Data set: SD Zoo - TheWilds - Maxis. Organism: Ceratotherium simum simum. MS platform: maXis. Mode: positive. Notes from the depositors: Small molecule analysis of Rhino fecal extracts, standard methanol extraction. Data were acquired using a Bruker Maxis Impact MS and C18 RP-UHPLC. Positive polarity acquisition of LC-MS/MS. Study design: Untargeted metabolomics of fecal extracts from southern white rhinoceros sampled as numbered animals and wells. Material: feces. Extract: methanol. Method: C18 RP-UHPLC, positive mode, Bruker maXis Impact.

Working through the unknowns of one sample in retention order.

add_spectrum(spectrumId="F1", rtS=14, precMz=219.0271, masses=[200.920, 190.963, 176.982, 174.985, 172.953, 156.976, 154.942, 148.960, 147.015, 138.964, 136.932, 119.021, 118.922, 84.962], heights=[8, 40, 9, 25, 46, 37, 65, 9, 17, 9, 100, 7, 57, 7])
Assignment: Reads as inorganic or metal-containing ion. Confidence 0.80.

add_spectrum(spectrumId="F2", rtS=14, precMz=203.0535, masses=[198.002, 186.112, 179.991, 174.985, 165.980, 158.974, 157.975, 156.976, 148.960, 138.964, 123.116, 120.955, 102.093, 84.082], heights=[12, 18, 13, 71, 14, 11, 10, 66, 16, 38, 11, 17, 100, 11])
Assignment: Reads as inorganic or metal-containing ion. A better scan would help confirm this. Confidence 0.78.

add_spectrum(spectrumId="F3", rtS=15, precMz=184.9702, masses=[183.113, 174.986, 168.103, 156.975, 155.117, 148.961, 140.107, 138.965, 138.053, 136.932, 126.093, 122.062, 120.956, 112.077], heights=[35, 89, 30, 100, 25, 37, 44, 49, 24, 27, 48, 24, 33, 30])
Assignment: Reads as inorganic or metal-containing ion. A better scan would help confirm this. Confidence 0.78.
